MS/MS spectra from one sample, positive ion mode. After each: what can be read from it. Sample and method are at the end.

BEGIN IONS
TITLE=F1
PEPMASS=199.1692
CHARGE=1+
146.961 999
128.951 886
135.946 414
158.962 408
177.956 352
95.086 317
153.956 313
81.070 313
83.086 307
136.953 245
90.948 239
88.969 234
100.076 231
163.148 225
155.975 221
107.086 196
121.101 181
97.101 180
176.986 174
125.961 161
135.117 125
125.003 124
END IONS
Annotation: Best ion formula, uncertain: C12H23O2+. Some main peaks are unassigned, so the spectrum may be mixed. tR 1.6 min.

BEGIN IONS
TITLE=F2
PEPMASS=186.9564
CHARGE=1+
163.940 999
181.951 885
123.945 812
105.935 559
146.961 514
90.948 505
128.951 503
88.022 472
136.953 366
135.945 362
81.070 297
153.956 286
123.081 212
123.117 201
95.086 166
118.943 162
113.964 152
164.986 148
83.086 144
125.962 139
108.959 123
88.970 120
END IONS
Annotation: Likely inorganic or metal-containing ion. tR 1.8 min.

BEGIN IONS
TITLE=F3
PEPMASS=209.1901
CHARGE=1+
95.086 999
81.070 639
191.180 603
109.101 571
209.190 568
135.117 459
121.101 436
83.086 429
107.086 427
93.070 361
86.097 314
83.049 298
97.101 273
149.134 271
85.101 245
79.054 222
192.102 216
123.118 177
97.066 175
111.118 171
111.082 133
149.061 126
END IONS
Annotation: Mass differences fit H2O to 191.180. Fragments with one fitting formula: 109.101 C8H13+, 107.086 C8H11+, 97.101 C7H13+, 97.066 C6H9O+, 95.086 C7H11+, 93.070 C7H9+, 85.101 C6H13+, 83.086 C6H11+, 81.070 C6H9+, 79.054 C6H7+. tR 1.7 min.

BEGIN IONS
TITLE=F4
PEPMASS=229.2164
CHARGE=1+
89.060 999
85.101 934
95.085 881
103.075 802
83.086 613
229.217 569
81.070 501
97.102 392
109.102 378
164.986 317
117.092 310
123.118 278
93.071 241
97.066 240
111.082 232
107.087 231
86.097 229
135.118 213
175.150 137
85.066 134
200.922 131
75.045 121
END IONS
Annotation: Fragments with one fitting formula: 97.102 C7H13+, 89.060 C4H9O2+, 85.101 C6H13+, 85.066 C5H9O+, 83.086 C6H11+, 75.045 C3H7O2+. Often a marker: 89.060 (polyethylene glycol unit); isomers are possible. tR 1.6 min.

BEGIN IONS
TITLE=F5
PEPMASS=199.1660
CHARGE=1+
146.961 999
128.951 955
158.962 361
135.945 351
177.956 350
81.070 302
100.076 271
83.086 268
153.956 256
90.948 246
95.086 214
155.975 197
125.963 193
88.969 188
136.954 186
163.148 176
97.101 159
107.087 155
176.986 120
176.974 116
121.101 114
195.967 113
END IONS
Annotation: No confident match or formula. tR 1.5 min.

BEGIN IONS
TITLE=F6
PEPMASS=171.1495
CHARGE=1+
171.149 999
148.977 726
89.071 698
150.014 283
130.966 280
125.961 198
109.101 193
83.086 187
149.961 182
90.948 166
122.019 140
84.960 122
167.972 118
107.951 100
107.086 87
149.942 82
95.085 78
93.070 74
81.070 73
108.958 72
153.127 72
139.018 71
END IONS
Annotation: Best ion formula, uncertain: C9H19N2O+. Some main peaks are unassigned, so the spectrum may be mixed. tR 1.7 min.

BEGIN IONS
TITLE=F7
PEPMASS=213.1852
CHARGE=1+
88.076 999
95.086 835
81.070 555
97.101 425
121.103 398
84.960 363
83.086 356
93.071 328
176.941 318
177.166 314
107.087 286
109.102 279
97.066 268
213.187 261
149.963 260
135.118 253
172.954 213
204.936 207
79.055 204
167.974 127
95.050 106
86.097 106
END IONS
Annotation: Fragments with one fitting formula: 109.102 C8H13+, 97.101 C7H13+, 97.066 C6H9O+, 95.086 C7H11+, 83.086 C6H11+, 81.070 C6H9+. tR 2.0 min.

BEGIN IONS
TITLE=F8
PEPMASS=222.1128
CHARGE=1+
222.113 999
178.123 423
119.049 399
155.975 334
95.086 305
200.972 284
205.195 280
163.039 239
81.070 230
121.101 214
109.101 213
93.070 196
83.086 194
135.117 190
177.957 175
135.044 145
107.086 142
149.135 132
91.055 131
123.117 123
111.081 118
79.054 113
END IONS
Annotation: Best ion formula, uncertain: C12H16NO3+. tR 1.6 min.
Peak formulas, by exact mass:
79.054: C6H7+ loss of C6H9NO3
81.070: C6H9+ loss of C6H7NO3
83.086: C6H11+ loss of C6H5NO3
91.055: C7H7+ loss of C5H9NO3
93.070: C7H9+ loss of C5H7NO3
95.086: C7H11+ loss of C5H5NO3
107.086: C8H11+ loss of C4H5NO3
109.101: C8H13+ loss of C4H3NO3
111.081: C7H11O+ loss of C5H5NO2
119.049: C8H7O+ loss of C4H9NO2
135.044: C8H7O2+ loss of C4H9NO
163.039: C9H7O3+ loss of C3H9N
178.123: C11H16NO+ loss of CO2
222.113: C12H16NO3+ precursor

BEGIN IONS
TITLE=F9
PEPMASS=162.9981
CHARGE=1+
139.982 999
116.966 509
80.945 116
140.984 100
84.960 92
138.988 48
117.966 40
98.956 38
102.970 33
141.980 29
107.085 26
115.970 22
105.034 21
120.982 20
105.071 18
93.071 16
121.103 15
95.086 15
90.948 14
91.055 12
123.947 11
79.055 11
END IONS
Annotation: Likely inorganic or metal-containing ion. tR 1.3 min.

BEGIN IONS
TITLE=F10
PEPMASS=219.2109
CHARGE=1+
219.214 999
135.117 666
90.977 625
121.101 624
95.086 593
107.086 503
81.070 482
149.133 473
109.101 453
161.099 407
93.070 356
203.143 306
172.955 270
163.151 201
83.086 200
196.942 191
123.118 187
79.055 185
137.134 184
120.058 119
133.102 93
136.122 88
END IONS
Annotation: Fragments with one fitting formula: 149.133 C11H17+, 133.102 C10H13+, 109.101 C8H13+, 107.086 C8H11+, 95.086 C7H11+, 93.070 C7H9+, 83.086 C6H11+, 81.070 C6H9+, 79.055 C6H7+. tR 1.5 min.

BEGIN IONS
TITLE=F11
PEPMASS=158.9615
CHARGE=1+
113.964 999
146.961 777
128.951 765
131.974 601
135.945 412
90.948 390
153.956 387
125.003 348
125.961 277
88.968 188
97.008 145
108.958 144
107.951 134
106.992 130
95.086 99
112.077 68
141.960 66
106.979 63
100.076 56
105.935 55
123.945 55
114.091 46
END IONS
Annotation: Likely inorganic or metal-containing ion. tR 1.8 min.

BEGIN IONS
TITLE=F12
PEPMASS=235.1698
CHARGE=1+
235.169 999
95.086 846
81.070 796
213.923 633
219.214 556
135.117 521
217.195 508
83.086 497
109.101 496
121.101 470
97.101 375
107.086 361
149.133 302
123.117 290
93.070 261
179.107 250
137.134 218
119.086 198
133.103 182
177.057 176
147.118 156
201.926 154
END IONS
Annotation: C15H23O2+; most likely C15H22O2 as [M+H]+. No structure assigned. tR 1.6 min.
Peak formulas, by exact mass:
81.070: C6H9+ loss of C9H14O2
83.086: C6H11+ loss of C9H12O2
93.070: C7H9+ loss of C8H14O2
95.086: C7H11+ loss of C8H12O2
97.101: C7H13+ loss of C8H10O2
107.086: C8H11+ loss of C7H12O2
109.101: C8H13+ loss of C7H10O2
119.086: C9H11+ loss of C6H12O2
149.133: C11H17+ loss of C4H6O2
179.107: C11H15O2+ loss of C4H8
235.169: C15H23O2+ precursor

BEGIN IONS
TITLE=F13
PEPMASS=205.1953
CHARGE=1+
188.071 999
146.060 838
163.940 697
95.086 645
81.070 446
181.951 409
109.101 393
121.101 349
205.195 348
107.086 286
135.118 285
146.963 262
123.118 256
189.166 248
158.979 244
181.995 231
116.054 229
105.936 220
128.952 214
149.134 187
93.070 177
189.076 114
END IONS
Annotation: Mass differences fit C4H8 to 149.134. Fragments with one fitting formula: 109.101 C8H13+, 107.086 C8H11+, 95.086 C7H11+, 93.070 C7H9+, 81.070 C6H9+. tR 2.0 min.

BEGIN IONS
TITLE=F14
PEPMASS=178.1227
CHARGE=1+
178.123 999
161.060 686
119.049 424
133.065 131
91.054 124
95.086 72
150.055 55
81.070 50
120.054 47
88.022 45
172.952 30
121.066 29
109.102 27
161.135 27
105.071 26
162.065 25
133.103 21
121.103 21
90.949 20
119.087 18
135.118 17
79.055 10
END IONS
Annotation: Composition C11H16NO+; not identified further. tR 1.7 min.
Peak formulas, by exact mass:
81.070: C6H9+ loss of C5H7NO
91.054: C7H7+ loss of C4H9NO
95.086: C7H11+ loss of C4H5NO
119.049: C8H7O+ loss of C3H9N
133.065: C9H9O+ loss of C2H7N
178.123: C11H16NO+ precursor

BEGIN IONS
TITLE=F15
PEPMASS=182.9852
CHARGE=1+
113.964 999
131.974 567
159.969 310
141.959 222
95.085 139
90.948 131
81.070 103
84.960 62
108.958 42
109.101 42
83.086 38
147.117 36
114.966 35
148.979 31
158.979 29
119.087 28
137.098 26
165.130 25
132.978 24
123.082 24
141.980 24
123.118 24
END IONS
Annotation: Likely inorganic or metal-containing ion. tR 1.4 min.

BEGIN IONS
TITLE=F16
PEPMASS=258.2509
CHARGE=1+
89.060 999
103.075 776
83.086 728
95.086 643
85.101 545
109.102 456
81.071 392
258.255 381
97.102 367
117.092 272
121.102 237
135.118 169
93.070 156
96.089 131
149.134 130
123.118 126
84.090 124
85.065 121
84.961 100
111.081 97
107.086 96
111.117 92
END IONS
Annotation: No confident match or formula. tR 1.8 min.

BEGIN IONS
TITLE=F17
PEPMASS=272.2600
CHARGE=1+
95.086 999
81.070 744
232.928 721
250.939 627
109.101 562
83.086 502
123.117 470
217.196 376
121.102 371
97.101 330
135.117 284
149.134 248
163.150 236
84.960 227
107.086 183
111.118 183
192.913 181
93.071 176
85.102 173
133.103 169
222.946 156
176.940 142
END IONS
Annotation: Best ion formula, uncertain: C16H34NO2+. Another ion of the same compound would help confirm this. tR 1.4 min.
Peak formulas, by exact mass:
81.070: C6H9+ loss of C10H25NO2
83.086: C6H11+ loss of C10H23NO2
85.102: C6H13+ loss of C10H21NO2
93.071: C7H9+ loss of C9H25NO2
95.086: C7H11+ loss of C9H23NO2
97.101: C7H13+ loss of C9H21NO2
107.086: C8H11+ loss of C8H23NO2
109.101: C8H13+ loss of C8H21NO2
111.118: C8H15+ loss of C8H19NO2

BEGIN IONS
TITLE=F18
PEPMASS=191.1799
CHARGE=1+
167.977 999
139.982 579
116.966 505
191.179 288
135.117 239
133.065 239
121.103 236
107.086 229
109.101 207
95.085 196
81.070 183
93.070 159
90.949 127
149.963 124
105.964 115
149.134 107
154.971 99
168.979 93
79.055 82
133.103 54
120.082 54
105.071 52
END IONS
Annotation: Composition C14H23+; not identified further. Another ion of the same compound would help confirm this. Some main peaks are unassigned, so the spectrum may be mixed. tR 1.6 min.

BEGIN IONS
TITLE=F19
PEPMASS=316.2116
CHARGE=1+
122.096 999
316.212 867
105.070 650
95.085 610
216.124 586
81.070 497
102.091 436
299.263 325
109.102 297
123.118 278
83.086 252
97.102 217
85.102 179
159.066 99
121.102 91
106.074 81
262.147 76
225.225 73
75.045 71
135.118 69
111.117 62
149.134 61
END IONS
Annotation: Best ion formula, uncertain: C16H30NO5+. A better scan would help confirm this. tR 1.3 min.
Structure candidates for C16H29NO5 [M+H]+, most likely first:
COC(=O)CCC(=O)OCCN1C(C)(C)CC(O)CC1(C)C 0.26
something else 0.74
Peak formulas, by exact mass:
75.045: C3H7O2+
81.070: C6H9+
83.086: C6H11+
85.102: C6H13+
95.085: C7H11+
97.102: C7H13+
102.091: C5H12NO+
105.070: C8H9+
111.117: C8H15+
122.096: C8H12N+ loss of C8H18O5
216.124: C10H18NO4+ loss of C6H12O
316.212: C16H30NO5+ precursor

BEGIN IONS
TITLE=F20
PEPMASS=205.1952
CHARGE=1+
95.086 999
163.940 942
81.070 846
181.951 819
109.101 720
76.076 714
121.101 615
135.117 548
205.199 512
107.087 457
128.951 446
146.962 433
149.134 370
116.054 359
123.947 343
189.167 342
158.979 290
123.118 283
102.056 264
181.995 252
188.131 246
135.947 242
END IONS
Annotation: Fragments with one fitting formula: 109.101 C8H13+, 95.086 C7H11+, 81.070 C6H9+. tR 1.3 min.

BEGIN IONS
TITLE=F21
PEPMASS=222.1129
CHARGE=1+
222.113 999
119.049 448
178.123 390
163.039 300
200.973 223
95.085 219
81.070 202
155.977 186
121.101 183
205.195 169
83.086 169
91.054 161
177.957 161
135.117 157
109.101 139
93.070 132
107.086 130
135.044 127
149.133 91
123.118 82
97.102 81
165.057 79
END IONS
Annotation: C12H16NO3+; most likely C12H15NO3 as [M+H]+. No structure assigned. tR 2.0 min.
Peak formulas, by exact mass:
81.070: C6H9+ loss of C6H7NO3
83.086: C6H11+ loss of C6H5NO3
91.054: C7H7+ loss of C5H9NO3
93.070: C7H9+ loss of C5H7NO3
95.085: C7H11+ loss of C5H5NO3
97.102: C7H13+ loss of C5H3NO3
107.086: C8H11+ loss of C4H5NO3
109.101: C8H13+ loss of C4H3NO3
119.049: C8H7O+ loss of C4H9NO2
135.044: C8H7O2+ loss of C4H9NO
163.039: C9H7O3+ loss of C3H9N
178.123: C11H16NO+ loss of CO2
222.113: C12H16NO3+ precursor

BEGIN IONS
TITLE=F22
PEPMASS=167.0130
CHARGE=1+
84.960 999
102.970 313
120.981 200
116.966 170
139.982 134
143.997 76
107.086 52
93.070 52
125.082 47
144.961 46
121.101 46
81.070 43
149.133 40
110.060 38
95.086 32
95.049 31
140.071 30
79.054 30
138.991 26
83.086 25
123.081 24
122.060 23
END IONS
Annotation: Likely inorganic or metal-containing ion. tR 1.8 min.

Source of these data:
The study covers: Homo sapiens, Propionibacterium acnes
Acquired on: Q Exactive
Preparation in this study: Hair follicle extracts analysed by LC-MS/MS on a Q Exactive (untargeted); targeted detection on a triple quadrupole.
Dataset: hair follicles propimycin detection
